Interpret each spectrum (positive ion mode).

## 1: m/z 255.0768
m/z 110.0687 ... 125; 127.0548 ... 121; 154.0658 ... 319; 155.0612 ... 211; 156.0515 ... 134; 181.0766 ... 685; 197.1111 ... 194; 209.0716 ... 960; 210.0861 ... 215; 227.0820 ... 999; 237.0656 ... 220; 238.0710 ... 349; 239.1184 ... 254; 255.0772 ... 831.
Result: Ion C14H11N2O3+, likely [M+H]+ of C14H10N2O3; structure open. Confidence 0.87. Elutes at 3.1 min.
Fragment ions: m/z 127.0548 C10H7+; m/z 154.0658 C11H8N+; m/z 181.0766 C12H9N2+ (C2H2O3 lost); m/z 209.0716 C13H9N2O+ (CH2O2 lost); m/z 227.0820 C13H11N2O2+ (CO lost); m/z 237.0656 C14H9N2O2+ (H2O lost); m/z 255.0772 C14H11N2O3+ precursor

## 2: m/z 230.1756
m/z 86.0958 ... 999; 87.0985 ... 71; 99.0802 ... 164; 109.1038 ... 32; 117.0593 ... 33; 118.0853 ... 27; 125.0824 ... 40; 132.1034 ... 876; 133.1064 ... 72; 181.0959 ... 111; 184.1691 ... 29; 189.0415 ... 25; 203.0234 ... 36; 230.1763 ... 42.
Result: Ion C12H24NO3+, likely [M+H]+ of C12H23NO3; structure open. This scan alone may not settle the call. Confidence 0.92. Elutes at 3.2 min.
Fragment ions: m/z 86.0958 C5H12N+; m/z 99.0802 C6H11O+; m/z 230.1763 C12H24NO3+ precursor

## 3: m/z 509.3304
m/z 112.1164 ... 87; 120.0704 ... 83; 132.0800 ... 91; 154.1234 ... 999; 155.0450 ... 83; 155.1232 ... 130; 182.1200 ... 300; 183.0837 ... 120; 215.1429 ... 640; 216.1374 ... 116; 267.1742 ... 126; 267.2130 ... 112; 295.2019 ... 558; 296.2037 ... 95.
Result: By mass alone: 154.1234 C9H16NO+, 132.0800 C9H10N+. Elutes at 3.2 min.

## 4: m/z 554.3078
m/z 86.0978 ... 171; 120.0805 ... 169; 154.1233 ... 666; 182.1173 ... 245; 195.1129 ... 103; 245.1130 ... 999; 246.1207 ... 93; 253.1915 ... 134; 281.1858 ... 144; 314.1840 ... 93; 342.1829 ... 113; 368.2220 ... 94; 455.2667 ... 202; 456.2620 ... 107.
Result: By mass alone: 154.1233 C9H16NO+, 120.0805 C8H10N+. Possible markers: 120.0805 (phenylalanine immonium). Elutes at 3.2 min.

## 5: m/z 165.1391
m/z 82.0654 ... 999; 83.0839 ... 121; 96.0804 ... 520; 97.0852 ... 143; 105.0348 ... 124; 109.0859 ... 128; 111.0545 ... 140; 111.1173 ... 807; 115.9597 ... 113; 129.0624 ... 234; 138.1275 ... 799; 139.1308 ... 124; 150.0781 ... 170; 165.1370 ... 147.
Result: Ion C10H17N2+, likely [M+H]+ of C10H16N2; structure open. This scan alone may not settle the call. Confidence 0.85. Elutes at 3.3 min.
Fragment ions: m/z 82.0654 C5H8N+ (C5H9N lost); m/z 96.0804 C6H10N+ (C4H7N lost); m/z 111.1173 C8H15+ (C2H2N2 lost); m/z 138.1275 C9H16N+ (HCN lost); m/z 165.1370 C10H17N2+ precursor
Ranked candidates for C10H16N2 [M+H]+: 2,5-diisocyano-2,4-dimethylhexane, [C-]#[N+]C(C)C(C)CC(C)(C)[N+]#[C-] (0.13); 1-azabicyclo[4.3.1]decane-8-carbonitrile, N#CC1CC2CCCCN(C1)C2 (0.05); other (0.82)

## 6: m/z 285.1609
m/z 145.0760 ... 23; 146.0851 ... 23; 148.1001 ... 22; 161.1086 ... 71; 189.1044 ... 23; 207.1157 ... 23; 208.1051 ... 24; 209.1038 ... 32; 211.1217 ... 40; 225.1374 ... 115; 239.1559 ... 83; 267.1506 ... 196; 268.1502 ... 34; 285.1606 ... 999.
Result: Ion formula C17H21N2O2+; adduct and structure open. This scan alone may not settle the call. Elutes at 3.4 min.

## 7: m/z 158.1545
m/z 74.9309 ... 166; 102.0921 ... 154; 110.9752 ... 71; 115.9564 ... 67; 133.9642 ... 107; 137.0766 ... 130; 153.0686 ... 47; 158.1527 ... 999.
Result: Tentative composition C9H20NO+. This scan alone may not settle the call. Elutes at 3.4 min.

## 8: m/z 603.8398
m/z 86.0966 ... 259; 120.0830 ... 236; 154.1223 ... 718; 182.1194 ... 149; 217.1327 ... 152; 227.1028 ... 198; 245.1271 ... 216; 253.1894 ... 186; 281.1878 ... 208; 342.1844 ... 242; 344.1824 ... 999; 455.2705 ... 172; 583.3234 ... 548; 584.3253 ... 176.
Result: By mass alone: 86.0966 C5H12N+. Possible markers: 86.0966 (leucine or isoleucine immonium). Elutes at 3.4 min.

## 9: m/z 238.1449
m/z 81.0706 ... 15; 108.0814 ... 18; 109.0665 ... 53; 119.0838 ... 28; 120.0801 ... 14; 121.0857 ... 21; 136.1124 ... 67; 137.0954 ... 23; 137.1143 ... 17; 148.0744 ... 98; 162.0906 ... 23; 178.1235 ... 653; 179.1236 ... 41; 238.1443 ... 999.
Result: Ion C13H20NO3+, likely [M+H]+ of C13H19NO3; structure open. Confidence 0.84. Elutes at 3.4 min.
Fragment ions: m/z 136.1124 C9H14N+; m/z 148.0744 C9H10NO+ (C4H10O2 lost); m/z 178.1235 C11H16NO+ (C2H4O2 lost); m/z 238.1443 C13H20NO3+ precursor

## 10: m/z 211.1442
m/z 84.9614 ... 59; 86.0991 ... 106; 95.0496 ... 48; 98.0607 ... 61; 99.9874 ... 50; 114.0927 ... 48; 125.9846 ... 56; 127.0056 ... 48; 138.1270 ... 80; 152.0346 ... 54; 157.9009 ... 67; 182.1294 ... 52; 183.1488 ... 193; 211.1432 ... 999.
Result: [M+H]+ of C11H18N2O2; a weak lead is Cyclo(proline-leucine), CC(C)CC1NC(=O)C2CCCN2C1=O or something close to it. Elutes at 3.7 min.

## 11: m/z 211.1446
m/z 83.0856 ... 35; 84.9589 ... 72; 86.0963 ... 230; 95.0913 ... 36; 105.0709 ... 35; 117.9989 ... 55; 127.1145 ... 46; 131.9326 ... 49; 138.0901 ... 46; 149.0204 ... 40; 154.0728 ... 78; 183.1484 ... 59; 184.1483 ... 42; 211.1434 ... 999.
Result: Ion C11H19N2O2+, likely [M+H]+ of C11H18N2O2; structure open. Elutes at 4.1 min.

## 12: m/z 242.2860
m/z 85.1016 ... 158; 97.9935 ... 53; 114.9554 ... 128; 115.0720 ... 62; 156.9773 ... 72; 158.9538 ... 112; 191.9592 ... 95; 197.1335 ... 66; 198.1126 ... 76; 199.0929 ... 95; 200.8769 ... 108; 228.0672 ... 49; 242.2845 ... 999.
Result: Ion formula C16H36N+; adduct and structure open. This scan alone may not settle the call. Elutes at 4.6 min.

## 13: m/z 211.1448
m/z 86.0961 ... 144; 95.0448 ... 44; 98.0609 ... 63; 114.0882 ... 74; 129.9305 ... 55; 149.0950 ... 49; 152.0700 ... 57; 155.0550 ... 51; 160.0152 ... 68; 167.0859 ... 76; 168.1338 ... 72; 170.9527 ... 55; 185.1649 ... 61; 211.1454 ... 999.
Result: Neutral losses: C3H9N to 152.0700. By mass alone: 98.0609 C5H8NO+, 86.0961 C5H12N+. Possible markers: 86.0961 (leucine or isoleucine immonium). Elutes at 4.8 min.

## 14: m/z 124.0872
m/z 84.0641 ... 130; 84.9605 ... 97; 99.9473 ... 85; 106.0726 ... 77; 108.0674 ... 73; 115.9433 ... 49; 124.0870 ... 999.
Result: Tentative composition C6H10N3+. Elutes at 5.0 min.

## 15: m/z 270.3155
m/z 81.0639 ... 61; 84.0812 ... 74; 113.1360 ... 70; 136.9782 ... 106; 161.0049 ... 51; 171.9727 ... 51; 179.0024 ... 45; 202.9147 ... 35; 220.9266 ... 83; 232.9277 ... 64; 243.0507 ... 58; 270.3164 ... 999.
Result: Tentative composition C18H40N+. Elutes at 5.2 min.

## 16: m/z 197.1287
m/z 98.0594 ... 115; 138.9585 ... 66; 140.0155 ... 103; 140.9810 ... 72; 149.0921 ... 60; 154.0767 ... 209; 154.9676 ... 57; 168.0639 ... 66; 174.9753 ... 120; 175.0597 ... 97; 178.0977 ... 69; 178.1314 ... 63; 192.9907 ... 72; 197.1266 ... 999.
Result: Tentative composition C10H17N2O2+. This scan alone may not settle the call. Elutes at 5.3 min.

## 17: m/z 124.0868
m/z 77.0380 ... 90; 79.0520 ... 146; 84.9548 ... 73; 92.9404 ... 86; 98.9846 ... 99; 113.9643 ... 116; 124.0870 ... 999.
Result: Tentative composition C6H10N3+. Elutes at 5.6 min.

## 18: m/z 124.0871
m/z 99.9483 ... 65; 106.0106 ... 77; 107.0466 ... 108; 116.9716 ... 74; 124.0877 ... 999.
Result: Ion formula C6H10N3+; adduct and structure open. This scan alone may not settle the call. Elutes at 6.0 min.

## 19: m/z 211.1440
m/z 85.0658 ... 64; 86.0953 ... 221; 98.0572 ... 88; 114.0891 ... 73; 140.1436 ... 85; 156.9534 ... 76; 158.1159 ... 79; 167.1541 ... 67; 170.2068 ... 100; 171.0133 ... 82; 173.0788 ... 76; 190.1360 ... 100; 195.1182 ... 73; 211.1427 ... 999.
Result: Ion C11H19N2O2+, likely [M+H]+ of C11H18N2O2; structure open. Elutes at 6.1 min.

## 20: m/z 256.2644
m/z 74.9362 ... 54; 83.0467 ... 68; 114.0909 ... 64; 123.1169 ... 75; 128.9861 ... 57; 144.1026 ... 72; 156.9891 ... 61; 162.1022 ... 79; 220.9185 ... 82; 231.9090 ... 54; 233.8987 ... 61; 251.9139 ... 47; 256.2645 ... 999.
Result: Ion formula C16H34NO+; adduct and structure open. This scan alone may not settle the call. Elutes at 6.2 min.

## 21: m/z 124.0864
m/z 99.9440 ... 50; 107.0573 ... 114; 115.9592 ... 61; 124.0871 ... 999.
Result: Tentative composition C6H10N3+. Elutes at 6.5 min.

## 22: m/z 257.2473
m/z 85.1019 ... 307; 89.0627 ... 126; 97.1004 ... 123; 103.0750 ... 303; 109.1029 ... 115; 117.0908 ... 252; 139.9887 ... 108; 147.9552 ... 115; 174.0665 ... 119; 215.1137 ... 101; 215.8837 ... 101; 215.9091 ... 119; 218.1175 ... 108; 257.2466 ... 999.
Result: Ion formula C16H33O2+; adduct and structure open. Elutes at 6.7 min.

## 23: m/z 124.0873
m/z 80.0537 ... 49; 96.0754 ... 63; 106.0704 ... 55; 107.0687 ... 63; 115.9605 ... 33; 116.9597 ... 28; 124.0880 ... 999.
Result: Tentative composition C6H10N3+. This scan alone may not settle the call. Elutes at 7.0 min.

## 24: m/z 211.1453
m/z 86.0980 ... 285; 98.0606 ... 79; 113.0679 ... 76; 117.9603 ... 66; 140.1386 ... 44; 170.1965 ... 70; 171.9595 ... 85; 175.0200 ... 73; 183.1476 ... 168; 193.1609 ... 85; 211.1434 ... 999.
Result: Ion C11H19N2O2+, likely [M+H]+ of C11H18N2O2; structure open. Elutes at 7.2 min.

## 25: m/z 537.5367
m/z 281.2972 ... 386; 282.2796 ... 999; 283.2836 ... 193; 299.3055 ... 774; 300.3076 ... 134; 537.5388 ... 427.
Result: [M+H]+ of C34H68N2O2; a weak lead is N-[2-(hexadecanoylamino)ethyl]hexadecanamide, CCCCCCCCCCCCCCCC(=O)NCCNC(=O)CCCCCCCCCCCCCCC or something close to it. This scan alone may not settle the call. Confidence 0.63. Elutes at 7.5 min.
Fragment ions: m/z 282.2796 C18H36NO+; m/z 299.3055 C18H39N2O+; m/z 537.5388 C34H69N2O2+ precursor
Ranked candidates for C34H68N2O2 [M+H]+: N-[2-(hexadecanoylamino)ethyl]hexadecanamide, CCCCCCCCCCCCCCCC(=O)NCCNC(=O)CCCCCCCCCCCCCCC (0.63); other (0.37)

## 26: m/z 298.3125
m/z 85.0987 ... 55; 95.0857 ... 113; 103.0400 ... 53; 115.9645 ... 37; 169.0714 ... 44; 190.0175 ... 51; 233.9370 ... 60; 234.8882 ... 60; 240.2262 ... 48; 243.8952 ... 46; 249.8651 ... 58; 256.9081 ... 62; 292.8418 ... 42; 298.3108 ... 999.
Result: Ion formula C19H40NO+; adduct and structure open. This scan alone may not settle the call. Elutes at 7.6 min.

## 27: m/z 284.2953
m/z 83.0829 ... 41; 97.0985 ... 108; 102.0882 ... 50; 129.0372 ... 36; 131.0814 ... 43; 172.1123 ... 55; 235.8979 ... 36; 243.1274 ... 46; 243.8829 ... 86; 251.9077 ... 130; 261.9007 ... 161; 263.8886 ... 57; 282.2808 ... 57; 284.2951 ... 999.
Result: Tentative composition C18H38NO+. Elutes at 7.7 min.

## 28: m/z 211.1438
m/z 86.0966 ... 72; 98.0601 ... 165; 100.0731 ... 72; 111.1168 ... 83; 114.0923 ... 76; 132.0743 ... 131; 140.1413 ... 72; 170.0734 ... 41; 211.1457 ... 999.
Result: By mass alone: 114.0923 C6H12NO+, 111.1168 C8H15+, 86.0966 C5H12N+. Possible markers: 86.0966 (leucine or isoleucine immonium). Elutes at 7.7 min.

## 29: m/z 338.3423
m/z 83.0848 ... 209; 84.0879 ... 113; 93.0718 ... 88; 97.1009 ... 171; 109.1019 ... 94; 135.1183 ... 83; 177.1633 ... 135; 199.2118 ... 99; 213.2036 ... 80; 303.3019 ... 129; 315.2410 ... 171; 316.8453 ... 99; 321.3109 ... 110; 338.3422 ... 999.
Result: Tentative composition C22H44NO+. Elutes at 7.8 min.

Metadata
Study organism: Homo sapiens
Acquired on: maXis
Preparation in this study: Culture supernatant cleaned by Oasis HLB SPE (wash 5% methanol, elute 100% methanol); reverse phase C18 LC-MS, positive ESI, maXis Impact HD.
Setting: aerobic
Strain: Klebsiella oxytoca MIT 10-5250
Method: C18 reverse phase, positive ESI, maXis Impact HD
Extract: SPE, 100% methanol elution
Medium: tryptic soy broth
Material: culture supernatant
Dataset: HMP cultures full set
Accession: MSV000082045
